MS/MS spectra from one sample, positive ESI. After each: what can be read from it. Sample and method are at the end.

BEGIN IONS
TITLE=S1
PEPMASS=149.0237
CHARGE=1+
92.085 11
121.029 12 C7H5O2+
149.024 100 C8H5O3+ precursor
END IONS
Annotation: Tentative composition C8H5O3+. This scan alone may not settle the call. Eluted at 929 s.

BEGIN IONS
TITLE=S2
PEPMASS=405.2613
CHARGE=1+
58.021 3
64.938 4
67.055 6 C5H7+
81.070 6 C6H9+
95.086 5 C7H11+
119.086 4 C9H11+
131.085 6 C10H11+
133.101 4 C10H13+
135.865 3
145.102 6 C11H13+
161.133 6 C12H17+
273.054 4
313.253 17 C22H33O+
405.261 100 C22H38NaO5+ precursor
END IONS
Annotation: Likely formula C22H38O5 ([M+Na]+, ion C22H38NaO5+). Eluted at 911 s.
Candidates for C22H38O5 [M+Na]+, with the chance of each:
Unoprostone, CCCCCCCC(=O)CCC1C(O)CC(O)C1CC=CCCCC(=O)O, p=7%
15(R)-15-methyl Prostaglandin F2-alpha methyl ester, CCCCCC(C)(O)C=CC1C(O)CC(O)C1CC=CCCCC(=O)OC, p=3%
something else, p=90%

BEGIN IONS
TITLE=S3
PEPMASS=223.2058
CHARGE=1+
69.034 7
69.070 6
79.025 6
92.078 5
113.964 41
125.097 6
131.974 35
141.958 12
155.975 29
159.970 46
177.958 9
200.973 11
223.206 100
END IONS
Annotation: Tentative composition C15H27O+. Some main peaks are unassigned, so the spectrum may be mixed. Eluted at 910 s.

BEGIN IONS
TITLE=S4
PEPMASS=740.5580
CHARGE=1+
57.034 27 C3H5O+
57.070 58 C4H9+
69.070 5 C5H9+
71.086 61 C5H11+
83.086 4
85.101 45 C6H13+
86.097 59 C5H12N+
99.117 8 C7H15+
121.102 5 C9H13+
135.117 5 C10H15+
146.982 100 C2H5NaO4P+
298.770 4
303.351 5
309.960 4
341.880 4
399.147 4
402.123 4
535.509 6
557.489 8
681.483 6 C37H71NaO7P+
END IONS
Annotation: Likely the lipid PC O-32:1 (C40H80NO7P, [M+Na]+). This scan alone may not settle the call. Eluted at 922 s.

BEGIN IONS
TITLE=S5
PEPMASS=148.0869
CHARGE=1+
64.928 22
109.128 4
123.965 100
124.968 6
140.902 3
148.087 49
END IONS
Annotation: Likely inorganic or metal-containing ion. Eluted at 901 s.

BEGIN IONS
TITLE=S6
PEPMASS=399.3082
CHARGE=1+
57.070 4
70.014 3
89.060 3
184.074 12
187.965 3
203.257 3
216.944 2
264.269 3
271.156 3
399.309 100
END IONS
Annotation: No formula scored well. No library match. Eluted at 908 s.

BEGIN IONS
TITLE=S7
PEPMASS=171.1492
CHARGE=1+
65.968 4
69.070 6 C5H9+
72.045 41 C3H6NO+
83.086 8 C6H11+ (piece *C1CCCCC1)
86.065 5
89.071 71 C3H9N2O+
94.029 4
108.936 4
125.962 5
130.061 10
148.977 31
171.149 100 C9H19N2O+ precursor
END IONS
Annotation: [M+H]+ of C9H18N2O, probably 3-Cyclohexyl-1,1-dimethylurea, CN(C)C(=O)NC1CCCCC1. Eluted at 931 s.
Candidates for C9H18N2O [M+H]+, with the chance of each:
3-Cyclohexyl-1,1-dimethylurea, CN(C)C(=O)NC1CCCCC1, p=72%
something else, p=28%

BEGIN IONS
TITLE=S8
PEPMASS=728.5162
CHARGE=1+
57.070 4 C4H9+
67.055 5 C5H7+
69.070 4
71.086 7 C5H11+
81.070 7 C6H9+
83.086 4
85.101 6 C6H13+
86.097 25 C5H12N+
89.065 3
95.086 8 C7H11+
107.850 4
109.101 5 C8H13+
112.990 3
114.088 3
123.025 3
146.982 100 C2H5NaO4P+
296.830 3
339.288 12 C19H40NaO3+
449.533 3
523.472 7
545.450 4
END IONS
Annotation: Likely formula C38H76NO8P ([M+Na]+, ion C38H76NNaO8P+). Eluted at 912 s.

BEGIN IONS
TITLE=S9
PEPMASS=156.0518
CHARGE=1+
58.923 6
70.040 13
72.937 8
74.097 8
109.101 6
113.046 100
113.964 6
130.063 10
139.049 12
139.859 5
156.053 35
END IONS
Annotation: Tentative composition C4H6N5O2+. This spectrum alone may not be enough to confirm it. Eluted at 895 s.
Candidates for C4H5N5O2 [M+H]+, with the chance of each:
2,4-diamino-5-nitroso-1H-pyrimidin-6-one, Nc1nc(N)c(N=O)c(=O)[nH]1, p=24%
O=C1NC(=O)N2NC=NC2N1, p=7%
something else, p=69%

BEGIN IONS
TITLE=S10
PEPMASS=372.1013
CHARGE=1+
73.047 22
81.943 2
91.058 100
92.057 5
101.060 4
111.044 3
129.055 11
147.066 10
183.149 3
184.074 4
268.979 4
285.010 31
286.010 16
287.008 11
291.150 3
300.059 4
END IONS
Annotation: Likely metal adduct ion. Eluted at 938 s.

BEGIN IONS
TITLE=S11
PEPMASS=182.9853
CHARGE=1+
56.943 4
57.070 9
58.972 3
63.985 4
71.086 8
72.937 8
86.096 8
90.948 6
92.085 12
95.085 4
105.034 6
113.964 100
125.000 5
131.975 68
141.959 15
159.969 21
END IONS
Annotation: Likely inorganic or metal-containing ion. Eluted at 902 s.

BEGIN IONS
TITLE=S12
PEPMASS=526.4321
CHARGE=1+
57.070 26 C4H9+
71.086 31 C5H11+
85.101 8 C6H13+
89.060 100
133.086 23
143.035 6 C6H7O4+
END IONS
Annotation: [M+NH4]+ of C27H56O8; a weak lead is CCCCCCCCCCCCCOCCOCCOCCOCCOCCOCCOCCO or something close to it. Class: Organooxygen compounds. Eluted at 907 s.
Candidates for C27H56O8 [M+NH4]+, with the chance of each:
CCCCCCCCCCCCCOCCOCCOCCOCCOCCOCCOCCO, p=69%
CC(C)CCCCCCCCCCOCCOCCOCCOCCOCCOCCOCCO, p=4%
something else, p=27%

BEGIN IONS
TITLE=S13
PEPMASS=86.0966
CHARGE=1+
56.050 10 C3H6N+
70.066 2
71.073 91
86.097 100 C5H12N+ precursor
END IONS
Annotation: Tentative composition C5H12N+. May be an in-source fragment. Eluted at 913 s.

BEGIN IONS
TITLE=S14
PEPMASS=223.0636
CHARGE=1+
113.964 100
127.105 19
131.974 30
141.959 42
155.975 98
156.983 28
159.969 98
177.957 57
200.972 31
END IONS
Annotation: Likely inorganic or metal-containing ion. Eluted at 891 s.

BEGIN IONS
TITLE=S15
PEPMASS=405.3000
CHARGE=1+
67.055 21 C5H7+
81.070 50 C6H9+
91.054 22 C7H7+
93.070 47 C7H9+
95.086 29 C7H11+
105.070 32 C8H9+
119.086 23 C9H11+
121.101 40 C9H13+
131.086 22 C10H11+
133.101 30 C10H13+
135.117 23 C10H15+
145.102 40 C11H13+
147.117 27 C11H15+
159.118 36
161.132 22 C12H17+
257.186 22
295.244 28
313.254 100 C22H33O+
361.354 24
END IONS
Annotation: Likely formula C25H40O4 ([M+H]+, ion C25H41O4+). Eluted at 912 s.

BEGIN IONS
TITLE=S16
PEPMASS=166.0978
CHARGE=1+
83.061 4
84.960 4
107.061 5 C6H7N2+
124.087 100 C6H10N3+
125.072 10 C6H9N2O+
125.082 12
125.091 5
148.087 11 C8H10N3+
149.082 3
166.098 36 C8H12N3O+ precursor
END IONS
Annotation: Likely formula C8H11N3O ([M+H]+, ion C8H12N3O+). Eluted at 896 s.
Candidates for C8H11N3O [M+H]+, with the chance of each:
N-(2,5-dimethylpyrimidin-4-yl)acetamide, CC(=O)Nc1nc(C)ncc1C (in silico), p=9%
CC(=O)Nc1cnc(C)nc1C (in silico), p=4%
CC(=O)Nc1nc(C)cnc1C (in silico), p=4%
something else, p=83%

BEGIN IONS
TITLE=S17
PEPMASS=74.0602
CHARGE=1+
56.050 41 C3H6N+
57.034 2 C3H5O+
57.045 4
58.066 1
68.048 1
74.060 100 C3H8NO+ precursor
END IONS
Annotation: Likely formula C3H7NO ([M+H]+, ion C3H8NO+). Eluted at 909 s.
Candidates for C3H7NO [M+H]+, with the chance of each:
Aminoacetone, CC(=O)CN, p=32%
something else, p=68%

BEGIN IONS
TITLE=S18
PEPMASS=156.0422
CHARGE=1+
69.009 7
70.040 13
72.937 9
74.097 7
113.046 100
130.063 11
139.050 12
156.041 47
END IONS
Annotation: No formula scored well. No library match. Eluted at 903 s.

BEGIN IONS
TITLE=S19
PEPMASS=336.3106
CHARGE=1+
57.070 22 C4H9+
71.086 24 C5H11+
72.895 2
85.101 15 C6H13+
89.060 100
90.063 2
95.021 2
111.932 2
118.846 2
133.086 11
151.097 28 C6H15O4+
END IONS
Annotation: Likely Triethylene Glycol Monododecyl Ether, CCCCCCCCCCCCOCCOCCOCCO or a close isomer (C18H38O4, [M+NH4]+). Class: Organooxygen compounds. Eluted at 890 s.
Candidates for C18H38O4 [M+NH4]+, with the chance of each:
Triethylene Glycol Monododecyl Ether, CCCCCCCCCCCCOCCOCCOCCO, p=78%
2-[2-[2-(10-methylundecoxy)ethoxy]ethoxy]ethanol, CC(C)CCCCCCCCCOCCOCCOCCO, p=3%
something else, p=19%

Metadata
Run type: pooled QC
Method: positive mode, data-dependent MS2, Q Exactive
Project: Metabolomics Workbench ST000288 - GNPS - Metabolomic profiling of AML Cell Lines
Keywords: Metabolomics Workbench, ST000288, In vitro study
